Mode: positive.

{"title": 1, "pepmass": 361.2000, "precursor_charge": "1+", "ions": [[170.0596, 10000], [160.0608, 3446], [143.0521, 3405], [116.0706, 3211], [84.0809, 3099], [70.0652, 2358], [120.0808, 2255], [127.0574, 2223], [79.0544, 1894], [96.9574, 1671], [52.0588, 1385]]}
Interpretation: Fragments with one fitting formula: 120.0808 C8H10N+, 116.0706 C5H10NO2+, 84.0809 C5H10N+, 79.0544 C6H7+, 70.0652 C4H8N+. Retention 2.8 min.

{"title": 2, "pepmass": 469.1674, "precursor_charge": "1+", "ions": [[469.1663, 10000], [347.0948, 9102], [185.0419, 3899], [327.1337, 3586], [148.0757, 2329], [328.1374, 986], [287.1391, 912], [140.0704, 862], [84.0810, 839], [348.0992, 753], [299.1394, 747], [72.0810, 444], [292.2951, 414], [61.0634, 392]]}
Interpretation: Ion formula probably C20H30NaO11+. Retention 2.9 min.
Chance of each structure for C20H30O11 [M+Na]+: 0.09 Cc1ccc(OC2OC(CO)C(O)C(O)C2OC2OC(CO)C(O)C(O)C2O)cc1C (in silico); 0.04 Phenethyl sophoroside, OCC1OC(OC2C(OCCc3ccccc3)OC(CO)C(O)C2O)C(O)C(O)C1O; 0.87 other
Peaks: 185.0419 = C6H10NaO5+; 347.0948 = C12H20NaO10+; 469.1663 = C20H30NaO11+ precursor

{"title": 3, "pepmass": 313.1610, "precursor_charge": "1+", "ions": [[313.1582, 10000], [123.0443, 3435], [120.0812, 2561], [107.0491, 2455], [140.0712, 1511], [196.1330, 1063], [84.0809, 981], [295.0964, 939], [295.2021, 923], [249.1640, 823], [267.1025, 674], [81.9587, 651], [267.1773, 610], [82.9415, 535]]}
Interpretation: Fragments with one fitting formula: 107.0491 C7H7O+, 84.0809 C5H10N+. Retention 2.9 min.

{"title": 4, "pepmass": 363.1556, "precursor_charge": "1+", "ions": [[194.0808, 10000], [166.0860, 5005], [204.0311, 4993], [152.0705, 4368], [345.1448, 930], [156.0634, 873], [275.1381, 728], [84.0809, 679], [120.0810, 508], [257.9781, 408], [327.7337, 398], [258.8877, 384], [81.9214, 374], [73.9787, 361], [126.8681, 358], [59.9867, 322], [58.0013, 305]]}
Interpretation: Ion formula probably C18H23N2O6+. Retention 2.9 min.
Peaks: 84.0809 = C5H10N+; 120.0810 = C8H10N+; 152.0705 = C8H10NO2+; 166.0860 = C9H12NO2+; 194.0808 = C10H12NO3+; 275.1381 = C15H19N2O3+ loss of C3H4O3; 345.1448 = C18H21N2O5+ loss of H2O

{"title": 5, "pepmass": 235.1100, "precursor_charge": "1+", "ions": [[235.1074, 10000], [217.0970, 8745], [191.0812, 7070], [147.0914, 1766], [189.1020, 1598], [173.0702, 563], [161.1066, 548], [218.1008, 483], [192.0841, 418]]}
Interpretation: C12H15N2O3+; most likely C12H14N2O3 as [M+H]+. No structure assigned. Retention 2.9 min.
Peaks: 147.0914 = C9H11N2+ loss of C3H4O3; 161.1066 = C10H13N2+ loss of C2H2O3; 173.0702 = C10H9N2O+ loss of C2H6O2; 189.1020 = C11H13N2O+ loss of CH2O2; 191.0812 = C10H11N2O2+ loss of C2H4O; 217.0970 = C12H13N2O2+ loss of H2O; 235.1074 = C12H15N2O3+ precursor

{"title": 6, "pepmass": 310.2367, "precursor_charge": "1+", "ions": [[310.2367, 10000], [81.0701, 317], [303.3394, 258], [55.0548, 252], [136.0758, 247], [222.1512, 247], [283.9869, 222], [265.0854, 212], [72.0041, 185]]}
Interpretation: C18H32NO3+; most likely C18H31NO3 as [M+H]+. No structure assigned. Retention 2.9 min.

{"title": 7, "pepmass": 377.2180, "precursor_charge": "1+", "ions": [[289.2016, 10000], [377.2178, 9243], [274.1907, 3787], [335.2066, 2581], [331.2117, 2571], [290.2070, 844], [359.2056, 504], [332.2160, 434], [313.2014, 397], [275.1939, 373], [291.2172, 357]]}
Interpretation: Precursor loses C2H2O to 335.2066, CH2O2 to 331.2117. Ranked ion formulas (unconfirmed): C19H29N4O4+ (81% of fragment height). The first would be C19H28N4O4 as [M+H]+. If C19H29N4O4+: fragments: 335.2066 C17H27N4O3+, 331.2117 C18H27N4O2+, 289.2016 C16H25N4O+, 274.1907 C16H24N3O+. Retention 2.9 min.

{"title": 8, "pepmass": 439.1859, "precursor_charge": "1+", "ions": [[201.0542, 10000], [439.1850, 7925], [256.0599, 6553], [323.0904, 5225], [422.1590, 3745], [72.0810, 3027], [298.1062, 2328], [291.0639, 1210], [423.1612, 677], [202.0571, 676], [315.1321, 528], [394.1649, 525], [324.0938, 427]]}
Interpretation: C24H27N2O6+; most likely C24H26N2O6 as [M+H]+. No structure assigned. Retention 3.0 min.
Peaks: 72.0810 = C4H10N+; 201.0542 = C12H9O3+; 256.0599 = C14H10NO4+; 291.0639 = C18H11O4+; 298.1062 = C17H16NO4+; 315.1321 = C17H19N2O4+; 323.0904 = C19H15O5+; 394.1649 = C23H24NO5+ loss of CH3NO; 422.1590 = C24H24NO6+ loss of NH3; 439.1850 = C24H27N2O6+ precursor

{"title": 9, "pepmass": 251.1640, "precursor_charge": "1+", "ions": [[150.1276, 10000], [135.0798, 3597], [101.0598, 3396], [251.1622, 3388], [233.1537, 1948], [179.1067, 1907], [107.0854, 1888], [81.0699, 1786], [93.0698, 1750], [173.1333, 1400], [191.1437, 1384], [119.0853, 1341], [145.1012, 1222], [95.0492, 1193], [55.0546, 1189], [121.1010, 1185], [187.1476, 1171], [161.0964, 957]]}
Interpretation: C15H23O3+; most likely C15H22O3 as [M+H]+. No structure assigned. Retention 2.9 min.
Peaks: 55.0546 = C4H7+; 81.0699 = C6H9+; 93.0698 = C7H9+; 95.0492 = C6H7O+; 101.0598 = C5H9O2+; 107.0854 = C8H11+; 119.0853 = C9H11+; 121.1010 = C9H13+; 135.0798 = C9H11O+; 145.1012 = C11H13+; 161.0964 = C11H13O+ loss of C4H10O2; 173.1333 = C13H17+ loss of C2H6O3; 179.1067 = C11H15O2+ loss of C4H8O; 187.1476 = C14H19+ loss of CH2O2 + H2O; 191.1437 = C13H19O+ loss of C2H4O2; 233.1537 = C15H21O2+ loss of H2O; 251.1622 = C15H23O3+ precursor

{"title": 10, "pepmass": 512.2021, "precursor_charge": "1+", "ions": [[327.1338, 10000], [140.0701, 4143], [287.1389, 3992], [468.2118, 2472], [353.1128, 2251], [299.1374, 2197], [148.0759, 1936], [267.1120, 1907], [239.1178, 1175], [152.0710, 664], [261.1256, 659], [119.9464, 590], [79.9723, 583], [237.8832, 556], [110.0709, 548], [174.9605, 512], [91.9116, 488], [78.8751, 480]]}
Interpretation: Ion formula probably C26H30N3O8+. Retention 2.9 min.
Peaks: 110.0709 = C5H8N3+; 140.0701 = C7H10NO2+; 148.0759 = C9H10NO+; 152.0710 = C8H10NO2+; 239.1178 = C15H15N2O+; 267.1120 = C16H15N2O2+; 287.1389 = C16H19N2O3+; 299.1374 = C17H19N2O3+; 327.1338 = C18H19N2O4+; 353.1128 = C19H17N2O5+; 468.2118 = C25H30N3O6+ loss of CO2

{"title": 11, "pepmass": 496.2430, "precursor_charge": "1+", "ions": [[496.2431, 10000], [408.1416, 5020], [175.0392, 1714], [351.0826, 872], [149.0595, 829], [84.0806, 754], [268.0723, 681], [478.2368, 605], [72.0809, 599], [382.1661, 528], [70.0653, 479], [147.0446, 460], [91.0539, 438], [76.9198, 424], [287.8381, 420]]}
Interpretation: Composition C27H34N3O6+; not identified further. This scan alone may not settle the call. Retention 3.0 min.

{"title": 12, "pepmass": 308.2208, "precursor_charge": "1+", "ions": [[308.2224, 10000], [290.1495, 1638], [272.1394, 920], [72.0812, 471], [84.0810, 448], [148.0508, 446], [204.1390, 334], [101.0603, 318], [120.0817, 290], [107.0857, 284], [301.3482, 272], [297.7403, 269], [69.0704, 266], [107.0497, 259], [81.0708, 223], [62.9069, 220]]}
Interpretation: Composition C18H30NO3+; not identified further. This scan alone may not settle the call. Retention 2.8 min.

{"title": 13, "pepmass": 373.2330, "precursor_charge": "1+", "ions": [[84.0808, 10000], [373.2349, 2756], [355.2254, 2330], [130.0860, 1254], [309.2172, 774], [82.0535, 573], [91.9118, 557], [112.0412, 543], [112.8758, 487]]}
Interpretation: C18H33N2O6+; most likely C18H32N2O6 as [M+H]+. No structure assigned. Likely class: Carboxylic acids and derivatives. Retention 2.9 min.
Peaks: 84.0808 = C5H10N+; 130.0860 = C6H12NO2+; 309.2172 = C17H29N2O3+ loss of CH2O2 + H2O; 373.2349 = C18H33N2O6+ precursor

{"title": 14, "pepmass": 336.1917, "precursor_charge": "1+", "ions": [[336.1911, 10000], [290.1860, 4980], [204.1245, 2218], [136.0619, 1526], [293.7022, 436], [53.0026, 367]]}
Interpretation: C17H26N3O4+; most likely C17H25N3O4 as [M+H]+. No structure assigned. This scan alone may not settle the call. Retention 2.9 min.
Chance of each structure for C17H25N3O4 [M+H]+: 0.14 Gly-Phe-Leu, CC(C)CC(NC(=O)C(Cc1ccccc1)NC(=O)CN)C(=O)O; 0.05 Gly-Phe-Ile, CCC(C)C(NC(=O)C(Cc1ccccc1)NC(=O)CN)C(=O)O; 0.81 other
Peaks: 53.0026 = C3HO+; 290.1860 = C16H24N3O2+ loss of CH2O2; 336.1911 = C17H26N3O4+ precursor

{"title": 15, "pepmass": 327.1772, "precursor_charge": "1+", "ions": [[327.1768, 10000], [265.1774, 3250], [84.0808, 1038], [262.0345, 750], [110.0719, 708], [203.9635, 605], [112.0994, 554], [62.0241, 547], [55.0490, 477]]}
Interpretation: Fragments with one fitting formula: 84.0808 C5H10N+. Retention 2.9 min.

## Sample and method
Organism: Mus musculus
Instrument: Q Exactive
Sample: sleep: ad libitum; latitude and longitude as deposited: 42.06 N, 87.67 W; treatment: MV; method: C18 reverse phase, positive mode, Q Exactive; material: stool; extract: methanol-water (1:1); strain: C57BL/6N; time: pre sleep deprivation
Title: ONR Primary - Stool
Tags: sleep, GNPS, ONR, Stool, Metabolomics
Accession: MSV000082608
